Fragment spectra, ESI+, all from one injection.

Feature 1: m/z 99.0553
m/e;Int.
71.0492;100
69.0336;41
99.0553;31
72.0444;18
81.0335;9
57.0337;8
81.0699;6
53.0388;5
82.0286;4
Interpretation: C4H7N2O+; most likely C4H6N2O as [M+H]+. No structure assigned. Retention time: 2.0 min.

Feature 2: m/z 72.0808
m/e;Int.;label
55.0545;100;C4H7+ (loss of NH3)
72.0808;83;C4H10N+ precursor
57.0575;27;
56.0497;5;C3H6N+ (loss of CH4)
53.0389;3;
Interpretation: Composition C4H10N+; not identified further. Retention time: 2.0 min.

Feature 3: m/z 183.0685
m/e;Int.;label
101.0597;100;C5H9O2+ (loss of CH6O2S)
165.0581;68;C6H13O3S+ (loss of H2O)
83.0491;55;C5H7O+
71.0492;39;C4H7O+
183.0686;38;C6H15O4S+ precursor
95.0856;31;
123.0803;25;
137.0961;23;
165.0908;21;
109.1014;17;
98.9841;15;
81.0698;12;C6H9+
55.0544;12;C4H7+
119.0854;11;
119.0701;9;C5H11O3+ (loss of CH4OS)
99.0440;8;C5H7O2+ (loss of CH8O2S)
67.0542;8;C5H7+
57.0700;7;C4H9+
Interpretation: C6H15O4S+; most likely C6H14O4S as [M+H]+. No structure assigned. Retention time: 2.0 min.

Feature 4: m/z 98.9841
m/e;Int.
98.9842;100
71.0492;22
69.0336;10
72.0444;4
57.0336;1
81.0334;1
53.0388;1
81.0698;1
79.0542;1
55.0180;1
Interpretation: Unassigned. Retention time: 2.1 min.

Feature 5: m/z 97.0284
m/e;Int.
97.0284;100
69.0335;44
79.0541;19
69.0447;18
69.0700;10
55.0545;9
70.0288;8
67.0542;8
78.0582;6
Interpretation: C5H5O2+; most likely C5H4O2 as [M+H]+. No structure assigned. Retention time: 2.1 min.

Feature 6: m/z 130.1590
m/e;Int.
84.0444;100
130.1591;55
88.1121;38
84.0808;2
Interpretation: Composition C8H20N+; not identified further. Retention time: 2.1 min.

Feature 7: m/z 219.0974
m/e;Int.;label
90.0550;100;C3H8NO2+
84.0444;77;C4H6NO+
130.0499;40;C5H8NO3+ (loss of C3H7NO2)
156.0655;39;C7H10NO3+ (loss of CH5NO2)
202.0712;28;C8H12NO5+ (loss of NH3)
219.0974;25;C8H15N2O5+ precursor
95.0492;10;C6H7O+
141.0005;10;
128.0706;5;C6H10NO2+ (loss of C2H5NO3)
105.0447;3;
102.0550;2;
203.1433;2;
110.0600;2;
Interpretation: [M+H]+ of C8H14N2O5, probably gamma-glutamyl-beta-alanine, NC(CCC(=O)NCCC(=O)O)C(=O)O. Likely class: Carboxylic acids and derivatives. Retention time: 2.2 min.
Possible structures for C8H14N2O5 [M+H]+ (probability): 0.78 gamma-glutamyl-beta-alanine, NC(CCC(=O)NCCC(=O)O)C(=O)O; 0.04 CC(NC(=O)CCC(N)C(=O)O)C(=O)O; 0.18 none of these

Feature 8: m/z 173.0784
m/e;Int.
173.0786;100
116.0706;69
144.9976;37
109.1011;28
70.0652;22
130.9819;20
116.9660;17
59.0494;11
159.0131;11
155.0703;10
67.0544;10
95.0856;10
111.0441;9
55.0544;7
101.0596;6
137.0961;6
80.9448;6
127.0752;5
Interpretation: Fragments with one fitting formula: 116.0706 C5H10NO2+, 101.0596 C5H9O2+, 70.0652 C4H8N+, 59.0494 C3H7O+. Commonly read as 70.0652 (proline immonium), though other structures fit. Retention time: 2.2 min.

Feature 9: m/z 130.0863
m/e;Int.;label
84.0808;100;C5H10N+ (loss of CH2O2)
130.0863;39;C6H12NO2+ precursor
84.0444;38;C4H6NO+ (loss of C2H6O)
88.1121;18;
Interpretation: [M+H]+ of C6H11NO2; best candidate, uncertain: Pipecolic acid, O=C(O)C1CCCCN1. Retention time: 2.2 min.
Possible structures for C6H11NO2 [M+H]+ (probability): 0.69 Pipecolic acid, O=C(O)C1CCCCN1; 0.31 none of these

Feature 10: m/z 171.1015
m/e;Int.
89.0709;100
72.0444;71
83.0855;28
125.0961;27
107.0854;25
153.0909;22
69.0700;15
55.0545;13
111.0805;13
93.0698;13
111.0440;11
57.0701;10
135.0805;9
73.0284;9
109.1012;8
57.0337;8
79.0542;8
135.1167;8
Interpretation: C9H15O3+; most likely C9H14O3 as [M+H]+. No structure assigned. Retention time: 2.2 min.

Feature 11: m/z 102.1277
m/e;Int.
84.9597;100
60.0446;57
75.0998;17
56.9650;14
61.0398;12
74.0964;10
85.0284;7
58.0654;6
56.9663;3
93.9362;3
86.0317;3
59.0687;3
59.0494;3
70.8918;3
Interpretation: C6H16N+; most likely C6H15N as [M+H]+. No structure assigned. Some main peaks are unassigned, so the spectrum may be mixed. Retention time: 2.2 min.

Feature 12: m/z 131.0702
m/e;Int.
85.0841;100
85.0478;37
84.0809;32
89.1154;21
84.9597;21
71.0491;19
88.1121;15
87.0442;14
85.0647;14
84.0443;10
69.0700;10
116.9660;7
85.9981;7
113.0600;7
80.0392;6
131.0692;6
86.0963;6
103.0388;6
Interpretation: Neutral losses: CH2O2 to 85.0647, C2H4O2 to 71.0491. Fragments with one fitting formula: 113.0600 C6H9O2+, 103.0388 C4H7O3+, 87.0442 C4H7O2+, 85.0647 C5H9O+, 84.0443 C4H6NO+, 71.0491 C4H7O+, 69.0700 C5H9+. Retention time: 2.2 min.

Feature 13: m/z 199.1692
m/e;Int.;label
69.0700;100;C5H9+
111.1168;71;C8H15+ (loss of C4H8O2)
74.0965;52;
121.1013;17;C9H13+ (loss of C3H10O2)
83.0855;16;C6H11+
55.0545;15;C4H7+
100.0757;13;
163.1482;13;C12H19+ (loss of 2 H2O)
57.0701;12;C4H9+
71.0492;11;C4H7O+
81.0699;11;C6H9+
93.0698;10;C7H9+
199.1692;10;C12H23O2+ precursor
184.9692;10;
107.0853;10;C8H11+ (loss of C4H12O2)
85.0648;9;C5H9O+
67.0543;8;C5H7+
181.1223;7;
Interpretation: C12H23O2+; most likely C12H22O2 as [M+H]+. No structure assigned. Retention time: 2.2 min.

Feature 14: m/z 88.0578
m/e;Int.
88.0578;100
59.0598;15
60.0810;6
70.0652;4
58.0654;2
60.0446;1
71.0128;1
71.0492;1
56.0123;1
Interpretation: Not annotated. Retention time: 2.2 min.

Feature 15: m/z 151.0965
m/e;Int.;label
69.0336;100;C4H5O+ (loss of C2H10O3)
57.0337;42;C3H5O+ (loss of C3H10O3)
99.0441;36;C5H7O2+ (loss of CH8O2)
97.0076;29;
125.0025;25;
73.0284;14;C3H5O2+ (loss of C3H10O2)
71.0128;13;C3H3O2+ (loss of C3H12O2)
71.0492;13;C4H7O+ (loss of C2H8O3)
107.0856;12;
117.0546;11;C5H9O3+ (loss of CH6O)
93.0699;10;
95.0491;9;
125.0960;9;
84.9598;7;
106.9920;6;
61.0286;6;C2H5O2+ (loss of C4H10O2)
135.0805;6;
111.0804;5;
Interpretation: C6H15O4+; most likely C6H14O4 as [M+H]+. No structure assigned. Retention time: 2.2 min.

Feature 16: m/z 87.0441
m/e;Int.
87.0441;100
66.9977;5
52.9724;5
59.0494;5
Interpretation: C4H7O2+; most likely C4H6O2 as [M+H]+. No structure assigned. Retention time: 2.2 min.

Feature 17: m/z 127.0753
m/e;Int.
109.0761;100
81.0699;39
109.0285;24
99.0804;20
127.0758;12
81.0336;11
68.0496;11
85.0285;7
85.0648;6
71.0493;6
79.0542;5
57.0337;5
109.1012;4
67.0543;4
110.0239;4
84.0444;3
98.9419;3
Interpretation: Composition C7H11O2+; not identified further. This scan alone may not settle the call. Retention time: 2.3 min.

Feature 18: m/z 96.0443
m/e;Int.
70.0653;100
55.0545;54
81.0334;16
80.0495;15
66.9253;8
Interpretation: Composition C5H6NO+; not identified further. Some main peaks are unassigned, so the spectrum may be mixed. Retention time: 2.3 min.

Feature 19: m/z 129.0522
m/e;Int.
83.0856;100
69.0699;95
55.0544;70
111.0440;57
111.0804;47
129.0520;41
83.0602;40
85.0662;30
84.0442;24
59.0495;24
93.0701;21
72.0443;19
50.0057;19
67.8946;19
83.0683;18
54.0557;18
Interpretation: Best ion formula, uncertain: C4H10NaO3+. Retention time: 2.4 min.

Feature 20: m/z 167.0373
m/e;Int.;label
103.0390;100;C4H7O3+ (loss of CH4OS)
121.0318;69;C4H9O2S+ (loss of CH2O2)
65.0057;36;CH5OS+
57.0337;24;C3H5O+
85.0284;17;C4H5O2+ (loss of CH6O2S)
167.0374;17;C5H11O4S+ precursor
107.0855;16;
139.0182;9;
139.0980;8;
84.9597;8;
121.1013;7;
111.0233;7;
125.0024;6;
149.0961;5;
122.0713;5;
125.0962;5;
81.0447;5;
109.0649;4;
Interpretation: C5H11O4S+; most likely C5H10O4S as [M+H]+. No structure assigned. Retention time: 2.4 min.
Possible structures for C5H10O4S [M+H]+ (probability): 0.26 2-hydroxy-4-methylsulfinylbutanoic acid, CS(=O)CCC(O)C(=O)O; 0.74 none of these

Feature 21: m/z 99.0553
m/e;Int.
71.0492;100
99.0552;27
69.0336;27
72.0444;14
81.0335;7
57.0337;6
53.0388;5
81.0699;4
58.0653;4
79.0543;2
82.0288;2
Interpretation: C4H7N2O+; most likely C4H6N2O as [M+H]+. No structure assigned. Retention time: 2.4 min.

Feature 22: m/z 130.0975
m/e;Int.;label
84.0444;100;C4H6NO+ (loss of CH6N2)
70.0652;89;C4H8N+ (loss of CH4N2O)
88.1121;51;
112.0869;20;C5H10N3+ (loss of H2O)
84.0808;8;
130.0975;6;C5H12N3O+ precursor
71.0491;3;
88.0756;3;
74.0964;2;
Interpretation: Best ion formula, uncertain: C5H12N3O+. The call may need more than this one scan. Retention time: 2.4 min.
Possible structures for C5H11N3O [M+H]+ (probability): 0.13 4-guanidinobutanal, N=C(N)NCCCC=O; 0.03 2-hydroxypyrrolidine-1-carboximidamide, N=C(N)N1CCCC1O; 0.84 none of these

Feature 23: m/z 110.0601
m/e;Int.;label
70.0652;100;
95.0604;29;
96.0444;13;C5H6NO+ (loss of CH2)
84.0808;6;
68.0496;5;C4H6N+ (loss of C2H2O)
67.0543;2;
Interpretation: Best ion formula, uncertain: C6H8NO+. Another ion of the same compound would help confirm this. Retention time: 2.4 min.

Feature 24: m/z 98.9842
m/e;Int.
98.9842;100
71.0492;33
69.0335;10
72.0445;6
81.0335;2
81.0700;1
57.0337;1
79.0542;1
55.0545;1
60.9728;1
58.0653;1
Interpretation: Unassigned. Retention time: 2.5 min.

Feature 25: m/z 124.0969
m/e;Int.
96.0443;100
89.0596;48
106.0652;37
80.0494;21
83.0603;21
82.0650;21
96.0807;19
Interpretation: Neutral losses: H2O + NH3 to 89.0596. Retention time: 2.5 min.

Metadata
Mass spectrometer: Q Exactive HF
Run type: pooled QC
Method: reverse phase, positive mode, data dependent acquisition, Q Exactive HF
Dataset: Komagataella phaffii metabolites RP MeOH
